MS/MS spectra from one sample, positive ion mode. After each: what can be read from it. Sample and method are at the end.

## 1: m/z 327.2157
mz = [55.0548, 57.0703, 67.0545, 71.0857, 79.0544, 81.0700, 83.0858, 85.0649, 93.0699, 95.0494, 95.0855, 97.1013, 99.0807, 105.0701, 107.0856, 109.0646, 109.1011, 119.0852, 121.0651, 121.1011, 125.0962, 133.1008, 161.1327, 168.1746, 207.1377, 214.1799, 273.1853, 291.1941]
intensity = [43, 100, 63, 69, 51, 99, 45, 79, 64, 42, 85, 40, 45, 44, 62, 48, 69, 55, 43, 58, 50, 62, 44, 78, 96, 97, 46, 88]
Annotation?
Precursor loses 2 H2O to 291.1941, 3 H2O to 273.1853. Fragments with one fitting formula: 168.1746 C11H22N+, 161.1327 C12H17+, 133.1008 C10H13+, 125.0962 C8H13O+, 121.1011 C9H13+, 121.0651 C8H9O+, 119.0852 C9H11+, 109.1011 C8H13+, 109.0646 C7H9O+, 107.0856 C8H11+, 105.0701 C8H9+, 99.0807 C6H11O+, 97.1013 C7H13+, 95.0855 C7H11+, 95.0494 C6H7O+, 93.0699 C7H9+, 85.0649 C5H9O+, 83.0858 C6H11+, 81.0700 C6H9+, 79.0544 C6H7+, 71.0857 C5H11+, 67.0545 C5H7+, 57.0703 C4H9+, 55.0548 C4H7+. It comes off at 279 s.

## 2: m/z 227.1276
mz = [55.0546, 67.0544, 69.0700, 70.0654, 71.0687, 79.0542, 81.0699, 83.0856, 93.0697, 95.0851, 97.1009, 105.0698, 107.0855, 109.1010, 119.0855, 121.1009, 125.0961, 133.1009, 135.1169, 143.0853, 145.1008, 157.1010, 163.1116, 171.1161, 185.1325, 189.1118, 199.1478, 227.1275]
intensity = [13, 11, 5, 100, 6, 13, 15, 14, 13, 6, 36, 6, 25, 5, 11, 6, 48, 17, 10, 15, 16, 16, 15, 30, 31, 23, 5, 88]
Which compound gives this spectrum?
Precursor loses CH2O2 + H2O to 163.1116, C6H10O4 to 81.0699. Fragments with one fitting formula: 163.1116 C11H15O+, 135.1169 C10H15+, 133.1009 C10H13+, 125.0961 C8H13O+, 121.1009 C9H13+, 119.0855 C9H11+, 109.1010 C8H13+, 107.0855 C8H11+, 105.0698 C8H9+, 97.1009 C7H13+, 95.0851 C7H11+, 93.0697 C7H9+, 83.0856 C6H11+, 81.0699 C6H9+, 79.0542 C6H7+, 70.0654 C4H8N+, 69.0700 C5H9+, 67.0544 C5H7+, 55.0546 C4H7+. It comes off at 275 s.

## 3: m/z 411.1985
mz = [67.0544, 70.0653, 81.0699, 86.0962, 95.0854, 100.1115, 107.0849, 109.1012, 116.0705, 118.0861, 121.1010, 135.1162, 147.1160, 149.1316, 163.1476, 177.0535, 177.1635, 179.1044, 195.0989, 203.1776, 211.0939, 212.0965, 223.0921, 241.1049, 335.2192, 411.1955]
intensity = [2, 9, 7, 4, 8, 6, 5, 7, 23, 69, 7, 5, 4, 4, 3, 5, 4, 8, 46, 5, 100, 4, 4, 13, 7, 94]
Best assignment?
Fragments with one fitting formula: 121.1010 C9H13+, 118.0861 C5H12NO2+, 116.0705 C5H10NO2+, 109.1012 C8H13+, 107.0849 C8H11+, 100.1115 C6H14N+, 95.0854 C7H11+, 81.0699 C6H9+, 70.0653 C4H8N+. It comes off at 279 s.

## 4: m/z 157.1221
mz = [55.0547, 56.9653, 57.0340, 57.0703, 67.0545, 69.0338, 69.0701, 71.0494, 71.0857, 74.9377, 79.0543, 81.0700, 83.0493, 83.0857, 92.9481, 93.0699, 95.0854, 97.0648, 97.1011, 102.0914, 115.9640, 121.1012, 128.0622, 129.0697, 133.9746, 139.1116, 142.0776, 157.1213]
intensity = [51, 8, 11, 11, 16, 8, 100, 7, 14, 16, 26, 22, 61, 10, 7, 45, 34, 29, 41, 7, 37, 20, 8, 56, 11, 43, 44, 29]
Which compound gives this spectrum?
Ion C9H17O2+, likely [M+H]+ of C9H16O2; structure open. (p = 0.80). It comes off at 283 s.
Possible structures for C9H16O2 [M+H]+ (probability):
- Delta-nonalactone, CCCCC1CCCC(=O)O1 8%
- Allyl hexanoate, C=CCOC(=O)CCCCC 4%
- not listed 88%
Annotated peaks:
- 55.0547 C4H7+
- 57.0340 C3H5O+
- 57.0703 C4H9+
- 67.0545 C5H7+ (C4H10O2 lost)
- 69.0338 C4H5O+ (C5H12O lost)
- 69.0701 C5H9+ (C4H8O2 lost)
- 71.0494 C4H7O+ (C5H10O lost)
- 71.0857 C5H11+ (C4H6O2 lost)
- 79.0543 C6H7+ (C3H10O2 lost)
- 81.0700 C6H9+ (C3H8O2 lost)
- 83.0493 C5H7O+ (C4H10O lost)
- 83.0857 C6H11+ (C3H6O2 lost)
- 93.0699 C7H9+ (C2H8O2 lost)
- 95.0854 C7H11+ (C2H6O2 lost)
- 97.0648 C6H9O+ (C3H8O lost)
- 97.1011 C7H13+ (C2H4O2 lost)
- 121.1012 C9H13+ (2 H2O lost)
- 139.1116 C9H15O+ (H2O lost)
- 157.1213 C9H17O2+ (precursor)

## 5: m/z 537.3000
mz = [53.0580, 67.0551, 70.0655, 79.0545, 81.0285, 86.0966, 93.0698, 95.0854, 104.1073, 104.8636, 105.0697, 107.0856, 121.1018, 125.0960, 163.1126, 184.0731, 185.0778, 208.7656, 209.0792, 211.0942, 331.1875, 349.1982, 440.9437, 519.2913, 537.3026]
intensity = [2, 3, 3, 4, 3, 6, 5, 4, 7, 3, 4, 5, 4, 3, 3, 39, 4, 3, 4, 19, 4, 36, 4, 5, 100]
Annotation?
Precursor loses H2O to 519.2913. Fragments with one fitting formula: 125.0960 C8H13O+, 107.0856 C8H11+, 105.0697 C8H9+, 104.1073 C5H14NO+, 95.0854 C7H11+, 93.0698 C7H9+, 86.0966 C5H12N+, 79.0545 C6H7+, 70.0655 C4H8N+. It comes off at 279 s.

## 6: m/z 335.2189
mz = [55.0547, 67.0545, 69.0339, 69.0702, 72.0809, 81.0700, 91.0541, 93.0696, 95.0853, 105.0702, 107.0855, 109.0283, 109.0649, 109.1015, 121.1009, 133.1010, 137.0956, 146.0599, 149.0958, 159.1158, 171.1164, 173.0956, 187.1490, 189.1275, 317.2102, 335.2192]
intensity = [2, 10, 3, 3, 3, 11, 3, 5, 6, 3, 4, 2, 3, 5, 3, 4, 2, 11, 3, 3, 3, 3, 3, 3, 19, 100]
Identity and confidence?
Tentative composition C18H32NaO4+. (p = 0.64). It comes off at 278 s.
Annotated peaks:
- 55.0547 C4H7+
- 67.0545 C5H7+
- 69.0339 C4H5O+
- 69.0702 C5H9+
- 81.0700 C6H9+
- 91.0541 C7H7+
- 93.0696 C7H9+
- 95.0853 C7H11+
- 105.0702 C8H9+
- 107.0855 C8H11+
- 109.0283 C6H5O2+
- 109.0649 C7H9O+
- 109.1015 C8H13+
- 121.1009 C9H13+
- 133.1010 C10H13+
- 137.0956 C9H13O+
- 149.0958 C10H13O+
- 159.1158 C12H15+
- 171.1164 C13H15+
- 173.0956 C12H13O+
- 335.2192 C18H32NaO4+ (precursor)

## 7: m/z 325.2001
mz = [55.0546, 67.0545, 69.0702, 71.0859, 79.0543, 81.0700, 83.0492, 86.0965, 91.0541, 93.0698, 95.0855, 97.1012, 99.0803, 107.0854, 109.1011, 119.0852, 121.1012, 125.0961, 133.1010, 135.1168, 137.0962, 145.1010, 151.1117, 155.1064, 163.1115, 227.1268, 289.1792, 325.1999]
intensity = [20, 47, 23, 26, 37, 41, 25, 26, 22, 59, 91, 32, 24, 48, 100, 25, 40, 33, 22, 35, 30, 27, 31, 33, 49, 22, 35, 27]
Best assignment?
Precursor loses 2 H2O to 289.1792. Fragments with one fitting formula: 163.1115 C11H15O+, 155.1064 C9H15O2+, 151.1117 C10H15O+, 145.1010 C11H13+, 137.0962 C9H13O+, 135.1168 C10H15+, 133.1010 C10H13+, 125.0961 C8H13O+, 121.1012 C9H13+, 119.0852 C9H11+, 109.1011 C8H13+, 107.0854 C8H11+, 99.0803 C6H11O+, 97.1012 C7H13+, 95.0855 C7H11+, 93.0698 C7H9+, 91.0541 C7H7+, 86.0965 C5H12N+, 83.0492 C5H7O+, 81.0700 C6H9+, 79.0543 C6H7+, 71.0859 C5H11+, 69.0702 C5H9+, 67.0545 C5H7+, 55.0546 C4H7+. It comes off at 284 s.

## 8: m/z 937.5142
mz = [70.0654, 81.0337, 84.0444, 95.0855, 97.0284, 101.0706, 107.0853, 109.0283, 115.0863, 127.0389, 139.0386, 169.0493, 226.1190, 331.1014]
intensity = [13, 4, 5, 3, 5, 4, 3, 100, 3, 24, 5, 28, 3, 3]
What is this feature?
Fragments with one fitting formula: 127.0389 C6H7O3+, 109.0283 C6H5O2+, 97.0284 C5H5O2+, 70.0654 C4H8N+. It comes off at 277 s.

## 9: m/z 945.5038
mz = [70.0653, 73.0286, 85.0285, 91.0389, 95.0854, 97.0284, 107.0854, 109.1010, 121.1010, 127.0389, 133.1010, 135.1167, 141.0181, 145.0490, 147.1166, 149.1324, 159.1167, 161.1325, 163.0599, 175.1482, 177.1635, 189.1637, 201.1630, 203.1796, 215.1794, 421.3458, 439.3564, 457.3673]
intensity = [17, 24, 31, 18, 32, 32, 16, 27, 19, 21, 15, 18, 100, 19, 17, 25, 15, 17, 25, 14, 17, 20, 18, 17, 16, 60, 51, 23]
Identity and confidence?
Fragments with one fitting formula: 161.1325 C12H17+, 159.1167 C12H15+, 149.1324 C11H17+, 147.1166 C11H15+, 141.0181 C6H5O4+, 135.1167 C10H15+, 133.1010 C10H13+, 127.0389 C6H7O3+, 121.1010 C9H13+, 109.1010 C8H13+, 107.0854 C8H11+, 97.0284 C5H5O2+, 95.0854 C7H11+, 91.0389 C3H7O3+, 85.0285 C4H5O2+, 73.0286 C3H5O2+, 70.0653 C4H8N+. It comes off at 287 s.

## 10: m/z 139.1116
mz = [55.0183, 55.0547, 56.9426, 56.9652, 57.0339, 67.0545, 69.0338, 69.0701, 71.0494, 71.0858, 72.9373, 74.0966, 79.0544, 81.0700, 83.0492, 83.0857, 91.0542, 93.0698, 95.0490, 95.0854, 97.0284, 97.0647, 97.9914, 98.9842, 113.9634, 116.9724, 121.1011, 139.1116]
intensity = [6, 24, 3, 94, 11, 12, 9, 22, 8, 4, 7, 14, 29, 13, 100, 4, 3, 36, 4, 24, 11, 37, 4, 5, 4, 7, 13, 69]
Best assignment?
Ion C9H15O+, likely [M+H]+ of C9H14O; structure open. (p = 0.72). It comes off at 282 s.
Possible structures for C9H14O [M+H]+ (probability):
- 2,4-Nonadienal, CCCCC=CC=CC=O 46%
- 7-methylocta-2,4-dienal, CC(C)CC=CC=CC=O 3%
- not listed 51%
Annotated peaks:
- 55.0183 C3H3O+ (C6H12 lost)
- 55.0547 C4H7+ (C5H8O lost)
- 57.0339 C3H5O+ (C6H10 lost)
- 67.0545 C5H7+ (C4H8O lost)
- 69.0338 C4H5O+ (C5H10 lost)
- 69.0701 C5H9+ (C4H6O lost)
- 71.0494 C4H7O+ (C5H8 lost)
- 79.0544 C6H7+ (C3H8O lost)
- 81.0700 C6H9+ (C3H6O lost)
- 83.0492 C5H7O+ (C4H8 lost)
- 83.0857 C6H11+ (C3H4O lost)
- 93.0698 C7H9+ (C2H6O lost)
- 95.0854 C7H11+ (C2H4O lost)
- 97.0647 C6H9O+ (C3H6 lost)
- 121.1011 C9H13+ (H2O lost)
- 139.1116 C9H15O+ (precursor)

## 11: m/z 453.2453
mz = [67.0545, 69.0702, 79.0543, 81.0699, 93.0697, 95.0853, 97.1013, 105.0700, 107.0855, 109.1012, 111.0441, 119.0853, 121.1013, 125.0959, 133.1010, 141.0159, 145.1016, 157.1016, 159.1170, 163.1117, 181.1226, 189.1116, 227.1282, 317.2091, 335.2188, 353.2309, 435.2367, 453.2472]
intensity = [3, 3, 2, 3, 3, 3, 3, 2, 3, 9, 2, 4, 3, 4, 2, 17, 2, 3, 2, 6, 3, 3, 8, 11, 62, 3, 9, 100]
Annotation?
Tentative composition C22H38NaO8+. Another ion of the same compound would help confirm this. (p = 0.55). It comes off at 280 s.
Annotated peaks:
- 67.0545 C5H7+
- 69.0702 C5H9+
- 81.0699 C6H9+
- 93.0697 C7H9+
- 95.0853 C7H11+
- 97.1013 C7H13+
- 107.0855 C8H11+
- 109.1012 C8H13+
- 119.0853 C9H11+
- 121.1013 C9H13+
- 125.0959 C8H13O+
- 141.0159 C4H6NaO4+
- 157.1016 C12H13+
- 163.1117 C11H15O+
- 181.1226 C11H17O2+
- 189.1116 C9H17O4+
- 227.1282 C12H19O4+
- 317.2091 C18H30NaO3+
- 335.2188 C18H32NaO4+
- 435.2367 C22H36NaO7+ (H2O lost)
- 453.2472 C22H38NaO8+ (precursor)

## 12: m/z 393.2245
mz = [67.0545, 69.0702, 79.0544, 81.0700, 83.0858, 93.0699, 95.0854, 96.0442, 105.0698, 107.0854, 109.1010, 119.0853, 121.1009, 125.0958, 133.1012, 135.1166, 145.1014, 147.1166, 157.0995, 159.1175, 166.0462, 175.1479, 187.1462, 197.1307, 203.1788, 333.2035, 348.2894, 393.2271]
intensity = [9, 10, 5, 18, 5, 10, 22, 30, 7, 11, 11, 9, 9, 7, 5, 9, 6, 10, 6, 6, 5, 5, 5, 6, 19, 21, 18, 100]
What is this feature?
Precursor loses C2H4O2 to 333.2035. Fragments with one fitting formula: 147.1166 C11H15+, 145.1014 C11H13+, 135.1166 C10H15+, 133.1012 C10H13+, 125.0958 C8H13O+, 121.1009 C9H13+, 119.0853 C9H11+, 109.1010 C8H13+, 107.0854 C8H11+, 105.0698 C8H9+, 96.0442 C5H6NO+, 95.0854 C7H11+, 93.0699 C7H9+, 83.0858 C6H11+, 81.0700 C6H9+, 79.0544 C6H7+, 69.0702 C5H9+, 67.0545 C5H7+. It comes off at 286 s.

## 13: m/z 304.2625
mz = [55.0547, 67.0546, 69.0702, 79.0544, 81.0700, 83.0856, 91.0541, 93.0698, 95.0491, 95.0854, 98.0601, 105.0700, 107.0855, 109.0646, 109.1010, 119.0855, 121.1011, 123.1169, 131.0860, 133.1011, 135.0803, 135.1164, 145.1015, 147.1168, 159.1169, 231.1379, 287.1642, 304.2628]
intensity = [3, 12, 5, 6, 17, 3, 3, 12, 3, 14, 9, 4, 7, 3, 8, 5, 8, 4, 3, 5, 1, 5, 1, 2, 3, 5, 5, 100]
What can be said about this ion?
Tentative composition C20H34NO+. (p = 0.78). It comes off at 286 s.
Annotated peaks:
- 55.0547 C4H7+
- 67.0546 C5H7+
- 69.0702 C5H9+
- 79.0544 C6H7+
- 81.0700 C6H9+
- 83.0856 C6H11+
- 91.0541 C7H7+
- 93.0698 C7H9+
- 95.0491 C6H7O+
- 95.0854 C7H11+
- 98.0601 C5H8NO+
- 105.0700 C8H9+
- 107.0855 C8H11+
- 109.0646 C7H9O+
- 109.1010 C8H13+
- 119.0855 C9H11+
- 121.1011 C9H13+
- 123.1169 C9H15+
- 131.0860 C10H11+
- 133.1011 C10H13+
- 135.0803 C9H11O+
- 135.1164 C10H15+
- 145.1015 C11H13+
- 147.1168 C11H15+
- 159.1169 C12H15+
- 304.2628 C20H34NO+ (precursor)

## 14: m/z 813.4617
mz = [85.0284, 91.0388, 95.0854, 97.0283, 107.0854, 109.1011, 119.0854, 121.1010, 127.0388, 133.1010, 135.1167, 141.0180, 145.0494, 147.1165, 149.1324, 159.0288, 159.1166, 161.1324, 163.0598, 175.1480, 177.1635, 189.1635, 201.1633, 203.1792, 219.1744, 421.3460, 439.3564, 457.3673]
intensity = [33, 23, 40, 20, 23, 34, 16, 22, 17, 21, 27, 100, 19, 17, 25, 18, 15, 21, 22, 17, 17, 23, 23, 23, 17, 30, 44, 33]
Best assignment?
Tentatively Kudzusaponin SA1, CC1(C)CC2C3=CCC4C5(C)CCC(OC6OC(C(=O)O)C(O)C(O)C6OC6OC(CO)C(O)C(O)C6O)C(C)(CO)C5CCC4(C)C3(C)CCC2(C)C(O)C1O or a related isomer (C42H68O15, [M+H]+). (p = 0.52). It comes off at 287 s.
Possible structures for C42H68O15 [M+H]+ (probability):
- Kudzusaponin SA1, CC1(C)CC2C3=CCC4C5(C)CCC(OC6OC(C(=O)O)C(O)C(O)C6OC6OC(CO)C(O)C(O)C6O)C(C)(CO)C5CCC4(C)C3(C)CCC2(C)C(O)C1O 9%
- CC1(CO)CCC2(CO)C(O)CC3(C)C(=CCC4C5(C)CCC(OC6OC(C(=O)O)C(O)C(OC7OC(CO)C(O)C(O)C7O)C6O)C(C)(C)C5CCC43C)C2C1 5%
- not listed 86%
Annotated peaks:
- 85.0284 C4H5O2+
- 91.0388 C3H7O3+
- 95.0854 C7H11+
- 97.0283 C5H5O2+
- 107.0854 C8H11+
- 109.1011 C8H13+
- 119.0854 C9H11+
- 121.1010 C9H13+
- 127.0388 C6H7O3+
- 133.1010 C10H13+
- 135.1167 C10H15+
- 141.0180 C6H5O4+
- 145.0494 C6H9O4+
- 147.1165 C11H15+
- 149.1324 C11H17+
- 159.0288 C6H7O5+
- 159.1166 C12H15+
- 161.1324 C12H17+
- 163.0598 C6H11O5+
- 175.1480 C13H19+
- 177.1635 C13H21+
- 189.1635 C14H21+
- 201.1633 C15H21+
- 203.1792 C15H23+
- 219.1744 C15H23O+
- 421.3460 C30H45O+
- 439.3564 C30H47O2+
- 457.3673 C30H49O3+

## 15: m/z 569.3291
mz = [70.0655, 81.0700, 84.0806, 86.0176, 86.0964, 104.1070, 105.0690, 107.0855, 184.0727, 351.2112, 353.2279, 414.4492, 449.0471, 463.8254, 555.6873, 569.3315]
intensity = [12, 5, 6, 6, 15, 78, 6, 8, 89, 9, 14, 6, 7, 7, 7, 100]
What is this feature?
Fragments with one fitting formula: 107.0855 C8H11+, 104.1070 C5H14NO+, 86.0964 C5H12N+, 84.0806 C5H10N+, 81.0700 C6H9+, 70.0655 C4H8N+. It comes off at 282 s.

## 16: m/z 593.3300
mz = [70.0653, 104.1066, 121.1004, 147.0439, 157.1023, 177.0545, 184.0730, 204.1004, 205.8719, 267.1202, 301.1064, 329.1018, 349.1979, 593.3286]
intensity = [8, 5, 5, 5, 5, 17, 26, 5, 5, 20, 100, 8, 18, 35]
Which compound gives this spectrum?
Tentative composition C33H45N4O6+. A better scan would help confirm this. (p = 0.62). It comes off at 286 s.
Possible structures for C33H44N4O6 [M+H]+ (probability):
- Urobilinogen, CCC1=C(C)C(Cc2[nH]c(Cc3[nH]c(CC4NC(=O)C(C)=C4CC)c(C)c3CCC(=O)O)c(CCC(=O)O)c2C)NC1=O 37%
- CCC1=C(C)C(Cc2[nH]c(Cc3[nH]c(CC4NC(=O)C(CC)=C4C)c(C)c3CCC(=O)O)c(CCC(=O)O)c2C)NC1=O 3%
- not listed 60%
Annotated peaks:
- 70.0653 C4H8N+
- 104.1066 C5H14NO+
- 121.1004 C9H13+
- 147.0439 C9H7O2+
- 177.0545 C10H9O3+
- 184.0730 C9H12O4+•
- 267.1202 C12H17N3O4+•
- 301.1064 C17H17O5+
- 329.1018 C18H17O6+
- 593.3286 C33H45N4O6+ (precursor)

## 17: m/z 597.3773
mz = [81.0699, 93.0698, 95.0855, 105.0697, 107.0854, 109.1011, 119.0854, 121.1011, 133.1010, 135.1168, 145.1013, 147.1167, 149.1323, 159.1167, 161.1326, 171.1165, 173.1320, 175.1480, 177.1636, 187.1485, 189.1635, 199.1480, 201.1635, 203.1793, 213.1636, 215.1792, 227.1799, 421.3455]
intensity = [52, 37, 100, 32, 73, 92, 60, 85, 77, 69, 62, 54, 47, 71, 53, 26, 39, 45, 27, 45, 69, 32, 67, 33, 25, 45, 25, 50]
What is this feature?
Precursor loses C6H8O6 to 421.3455. Fragments with one fitting formula: 173.1320 C13H17+, 171.1165 C13H15+, 161.1326 C12H17+, 159.1167 C12H15+, 149.1323 C11H17+, 147.1167 C11H15+, 145.1013 C11H13+, 135.1168 C10H15+, 133.1010 C10H13+, 121.1011 C9H13+, 119.0854 C9H11+, 109.1011 C8H13+, 107.0854 C8H11+, 105.0697 C8H9+, 95.0855 C7H11+, 93.0698 C7H9+, 81.0699 C6H9+. It comes off at 275 s.

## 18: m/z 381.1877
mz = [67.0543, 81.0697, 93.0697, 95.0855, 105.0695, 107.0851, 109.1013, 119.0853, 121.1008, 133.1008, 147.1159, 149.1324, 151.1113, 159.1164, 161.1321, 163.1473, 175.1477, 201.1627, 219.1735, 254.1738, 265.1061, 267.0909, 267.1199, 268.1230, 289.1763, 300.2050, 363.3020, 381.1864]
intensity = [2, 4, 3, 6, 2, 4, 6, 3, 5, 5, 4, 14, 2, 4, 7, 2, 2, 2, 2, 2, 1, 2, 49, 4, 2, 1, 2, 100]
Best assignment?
Fragments with one fitting formula: 161.1321 C12H17+, 159.1164 C12H15+, 149.1324 C11H17+, 133.1008 C10H13+, 121.1008 C9H13+, 119.0853 C9H11+, 109.1013 C8H13+, 107.0851 C8H11+, 95.0855 C7H11+, 93.0697 C7H9+, 81.0697 C6H9+. Candidate ion formulas, none certain: C18H30NaO7+, score 0.35. It comes off at 284 s.

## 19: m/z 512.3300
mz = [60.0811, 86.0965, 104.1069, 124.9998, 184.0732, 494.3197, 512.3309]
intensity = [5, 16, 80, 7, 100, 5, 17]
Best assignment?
Fragments with one fitting formula: 104.1069 C5H14NO+, 86.0965 C5H12N+, 60.0811 C3H10N+. It comes off at 286 s.

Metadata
Source given for the study: C57BL/6N
MS platform: Q Exactive
Material: control food
Method: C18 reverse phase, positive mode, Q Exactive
Time: surgery
Latitude and longitude as deposited: 42.06 N, 87.67 W
Extract: methanol-water (1:1)
Title: ONR Primary - Stool
